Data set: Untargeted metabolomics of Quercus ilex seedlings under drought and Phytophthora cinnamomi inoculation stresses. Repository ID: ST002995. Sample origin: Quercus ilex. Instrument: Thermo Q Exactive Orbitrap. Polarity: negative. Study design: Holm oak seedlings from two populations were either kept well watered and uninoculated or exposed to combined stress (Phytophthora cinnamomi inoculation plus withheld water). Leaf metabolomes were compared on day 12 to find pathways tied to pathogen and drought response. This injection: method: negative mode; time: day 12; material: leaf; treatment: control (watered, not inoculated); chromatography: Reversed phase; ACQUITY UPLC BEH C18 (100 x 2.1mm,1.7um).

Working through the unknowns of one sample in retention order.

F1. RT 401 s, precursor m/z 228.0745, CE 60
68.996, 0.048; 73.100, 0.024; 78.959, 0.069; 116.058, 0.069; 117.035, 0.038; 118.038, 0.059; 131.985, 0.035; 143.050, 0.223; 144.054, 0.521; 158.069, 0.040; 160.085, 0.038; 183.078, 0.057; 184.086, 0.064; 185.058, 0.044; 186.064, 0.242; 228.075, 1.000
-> The ion is C14H11O3-. The selected precursor is its M+1 isotope peak.

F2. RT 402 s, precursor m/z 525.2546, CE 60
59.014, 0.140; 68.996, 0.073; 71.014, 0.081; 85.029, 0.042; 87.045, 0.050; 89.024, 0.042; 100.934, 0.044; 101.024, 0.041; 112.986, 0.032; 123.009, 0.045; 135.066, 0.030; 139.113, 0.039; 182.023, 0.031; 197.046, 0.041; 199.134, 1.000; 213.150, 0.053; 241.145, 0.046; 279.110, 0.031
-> By mass alone: 71.014 C3H3O2-, 59.014 C2H3O2-. No formula scored well. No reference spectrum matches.

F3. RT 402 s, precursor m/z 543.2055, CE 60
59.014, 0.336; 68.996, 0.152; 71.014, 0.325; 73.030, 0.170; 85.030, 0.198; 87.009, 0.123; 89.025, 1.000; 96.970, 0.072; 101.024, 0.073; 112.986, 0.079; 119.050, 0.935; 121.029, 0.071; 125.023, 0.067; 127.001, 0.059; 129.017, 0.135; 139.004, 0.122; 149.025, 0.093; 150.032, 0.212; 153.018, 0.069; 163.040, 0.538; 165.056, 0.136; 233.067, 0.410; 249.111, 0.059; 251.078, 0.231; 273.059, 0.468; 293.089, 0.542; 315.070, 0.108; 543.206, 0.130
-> Ion C23H36NaO13-, likely [M+Na-2H]- of C23H38O13; structure open. This ion alone may not settle the call. (p = 0.79).
Peak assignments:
  543.206 precursor
  315.070 C11H16NaO9-
  293.089 C11H17O9-
  273.059 C9H14NaO8-
  251.078 C9H15O8-
  249.111 C12H18NaO4-
  233.067 C9H13O7-
  165.056 C9H9O3-
  163.040 C9H7O3-
  150.032 C8H6O3-•
  149.025 C8H5O3-
  129.017 C3H6NaO4-
  127.001 C3H4NaO4-
  121.029 C7H5O2-
  119.050 C8H7O-
  112.986 C2H2NaO4-
  101.024 C4H5O3-
  89.025 C3H5O3-
  87.009 C3H3O3-
  85.030 C4H5O2-
  73.030 C3H5O2-
  71.014 C3H3O2-
  68.996 CH2NaO2-
  59.014 C2H3O2-

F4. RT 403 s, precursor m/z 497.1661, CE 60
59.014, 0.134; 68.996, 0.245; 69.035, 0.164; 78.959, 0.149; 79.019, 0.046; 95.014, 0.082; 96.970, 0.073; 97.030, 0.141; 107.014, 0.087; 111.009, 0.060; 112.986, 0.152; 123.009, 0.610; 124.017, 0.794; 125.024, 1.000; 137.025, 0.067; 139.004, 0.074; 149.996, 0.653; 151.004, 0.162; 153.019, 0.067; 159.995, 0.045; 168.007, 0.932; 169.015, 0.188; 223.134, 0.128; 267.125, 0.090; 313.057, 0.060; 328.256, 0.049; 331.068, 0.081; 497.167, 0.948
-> Likely cypellocarpin A, CC(C)(O)C1CC=C(C(=O)OCC2OC(Oc3cc(C(=O)O)cc(O)c3O)C(O)C(O)C2O)CC1 or a close isomer (C23H30O12, [M-H]-). (p = 0.79).
Peak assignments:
  497.167 precursor
  313.057 C13H13O9-
  267.125 C14H19O5-
  223.134 C13H19O3-
  169.015 C7H5O5-
  168.007 C7H4O5-•
  153.019 C7H5O4-
  137.025 C7H5O3-
  125.024 C6H5O3-
  124.017 C6H4O3-•
  111.009 C5H3O3-
  97.030 C5H5O2-
  95.014 C5H3O2-
  79.019 C5H3O-
  69.035 C4H5O-
  59.014 C2H3O2-

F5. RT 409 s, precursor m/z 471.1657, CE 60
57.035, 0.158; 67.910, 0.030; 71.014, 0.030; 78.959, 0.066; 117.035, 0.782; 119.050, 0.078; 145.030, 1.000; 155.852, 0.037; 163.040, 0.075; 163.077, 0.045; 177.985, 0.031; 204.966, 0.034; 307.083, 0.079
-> [M-H]- of C25H28O9; a weak lead is CC(=O)CCc1ccc(OC2OC(COC(=O)C=Cc3ccc(O)cc3)C(O)C(O)C2O)cc1 or something close to it. (p = 0.51).
Peak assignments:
  307.083 C15H15O7-
  163.077 C10H11O2-
  163.040 C9H7O3-
  145.030 C9H5O2-
  119.050 C8H7O-
  117.035 C8H5O-
  57.035 C3H5O-
Possible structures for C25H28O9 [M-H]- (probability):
  CC(=O)CCc1ccc(OC2OC(COC(=O)C=Cc3ccc(O)cc3)C(O)C(O)C2O)cc1 0.36
  CC(=O)CCc1ccc(OC2OC(CO)C(O)C(O)C2OC(=O)C=Cc2ccc(O)cc2)cc1 0.19
  none of these 0.45

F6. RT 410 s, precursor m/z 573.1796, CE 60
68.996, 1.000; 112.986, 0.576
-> The ion is C23H34NaO15-. This ion alone may not settle the call. (p = 0.98).
Peak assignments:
  112.986 C2H2NaO4-
  68.996 CH2NaO2-

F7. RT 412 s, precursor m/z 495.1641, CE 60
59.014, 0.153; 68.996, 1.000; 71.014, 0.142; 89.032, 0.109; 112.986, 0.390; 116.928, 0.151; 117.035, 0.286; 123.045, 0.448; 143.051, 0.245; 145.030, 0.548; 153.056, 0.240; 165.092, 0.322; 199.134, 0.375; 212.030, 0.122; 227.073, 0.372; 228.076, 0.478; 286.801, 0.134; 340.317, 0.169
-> Ion C21H32ClO11-, likely [M+Cl]- of C21H32O11; structure open. This ion alone may not settle the call. (p = 0.83).
Peak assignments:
  227.073 C14H11O3-
  199.134 C11H19O3-
  165.092 C10H13O2-
  153.056 C8H9O3-
  145.030 C9H5O2-
  143.051 C10H7O-
  123.045 C7H7O2-
  117.035 C8H5O-
  71.014 C3H3O2-
  59.014 C2H3O2-

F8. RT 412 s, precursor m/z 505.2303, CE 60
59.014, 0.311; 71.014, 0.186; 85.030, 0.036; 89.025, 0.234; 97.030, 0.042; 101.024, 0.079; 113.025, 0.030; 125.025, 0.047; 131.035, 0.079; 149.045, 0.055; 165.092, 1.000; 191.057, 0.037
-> Tentative composition C23H37O12-. This ion alone may not settle the call. (p = 0.57) The spectrum may be mixed.
Peak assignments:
  165.092 C10H13O2-
  149.045 C5H9O5-
  131.035 C5H7O4-
  125.025 C6H5O3-
  101.024 C4H5O3-
  97.030 C5H5O2-
  89.025 C3H5O3-
  71.014 C3H3O2-
  59.014 C2H3O2-

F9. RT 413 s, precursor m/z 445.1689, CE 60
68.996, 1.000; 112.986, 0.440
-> The ion is C18H30NaO11-. This ion alone may not settle the call. (p = 0.97).
Peak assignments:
  112.986 C2H2NaO4-
  68.996 CH2NaO2-

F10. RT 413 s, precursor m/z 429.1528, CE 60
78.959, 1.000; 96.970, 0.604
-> Ion C16H30O11P-, likely [M-H]- of C16H31O11P; structure open. (p = 0.74).
Peak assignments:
  96.970 H2O4P-
  78.959 O3P-

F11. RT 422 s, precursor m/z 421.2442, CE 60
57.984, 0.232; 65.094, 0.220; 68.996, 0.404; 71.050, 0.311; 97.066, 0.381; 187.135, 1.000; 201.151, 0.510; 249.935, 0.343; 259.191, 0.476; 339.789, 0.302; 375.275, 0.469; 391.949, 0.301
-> Neutral losses: C6H10O5 to 259.191. By mass alone: 97.066 C6H9O-, 71.050 C4H7O-. No formula scored well. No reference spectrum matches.

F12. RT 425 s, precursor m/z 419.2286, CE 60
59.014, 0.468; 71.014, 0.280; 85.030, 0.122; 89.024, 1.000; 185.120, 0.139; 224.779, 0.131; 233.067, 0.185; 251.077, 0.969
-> Tentative composition C20H35O9-. (p = 0.86).
Peak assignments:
  251.077 C9H15O8-
  233.067 C9H13O7-
  89.024 C3H5O3-
  85.030 C4H5O2-
  71.014 C3H3O2-
  59.014 C2H3O2-

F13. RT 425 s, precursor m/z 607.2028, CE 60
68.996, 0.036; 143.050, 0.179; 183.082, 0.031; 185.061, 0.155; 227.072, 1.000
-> Tentative composition C29H35O14-. (p = 0.68).
Peak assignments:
  227.072 C14H11O3-
  185.061 C12H9O2-
  143.050 C10H7O-

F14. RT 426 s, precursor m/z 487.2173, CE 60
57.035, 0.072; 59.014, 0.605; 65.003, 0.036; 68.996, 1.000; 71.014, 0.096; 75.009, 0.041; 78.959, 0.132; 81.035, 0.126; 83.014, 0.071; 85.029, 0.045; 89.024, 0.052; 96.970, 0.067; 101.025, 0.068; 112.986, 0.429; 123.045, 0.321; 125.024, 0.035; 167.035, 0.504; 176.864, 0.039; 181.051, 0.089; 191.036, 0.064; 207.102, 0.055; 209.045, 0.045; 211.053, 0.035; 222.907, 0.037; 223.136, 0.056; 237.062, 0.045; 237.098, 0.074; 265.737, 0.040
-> By mass alone: 123.045 C7H7O2-, 101.025 C4H5O3-, 89.024 C3H5O3-, 83.014 C4H3O2-, 81.035 C5H5O-, 71.014 C3H3O2-, 59.014 C2H3O2-, 57.035 C3H5O-. No formula scored well. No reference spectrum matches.

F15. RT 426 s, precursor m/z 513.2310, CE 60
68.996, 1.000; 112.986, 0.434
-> Tentative composition C23H38NaO11-. This ion alone may not settle the call. (p = 0.66).
Peak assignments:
  112.986 C2H2NaO4-
  68.996 CH2NaO2-

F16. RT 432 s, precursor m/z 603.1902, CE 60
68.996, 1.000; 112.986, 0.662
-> Tentative composition C24H36NaO16-. This ion alone may not settle the call. (p = 0.86).
Peak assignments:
  112.986 C2H2NaO4-
  68.996 CH2NaO2-

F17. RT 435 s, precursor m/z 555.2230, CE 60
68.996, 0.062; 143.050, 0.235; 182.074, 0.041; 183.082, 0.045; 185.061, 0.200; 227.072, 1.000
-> Tentative composition C30H35O10-. (p = 0.59).
Peak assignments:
  227.072 C14H11O3-
  185.061 C12H9O2-
  183.082 C13H11O-
  143.050 C10H7O-

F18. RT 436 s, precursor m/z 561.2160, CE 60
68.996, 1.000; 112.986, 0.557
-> The ion is C23H38NaO14-. This ion alone may not settle the call. (p = 0.98).
Peak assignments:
  112.986 C2H2NaO4-
  68.996 CH2NaO2-

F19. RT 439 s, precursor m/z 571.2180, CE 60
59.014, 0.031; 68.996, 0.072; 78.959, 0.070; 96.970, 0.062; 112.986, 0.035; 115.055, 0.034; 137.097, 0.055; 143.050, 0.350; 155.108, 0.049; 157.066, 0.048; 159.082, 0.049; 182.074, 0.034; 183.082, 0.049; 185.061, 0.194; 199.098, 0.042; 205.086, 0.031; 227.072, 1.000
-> Tentative composition C30H35O11-. (p = 0.59).
Peak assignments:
  227.072 C14H11O3-
  199.098 C10H15O4-
  185.061 C12H9O2-
  183.082 C13H11O-
  159.082 C11H11O-
  157.066 C11H9O-
  155.108 C9H15O2-
  143.050 C10H7O-
  137.097 C9H13O-
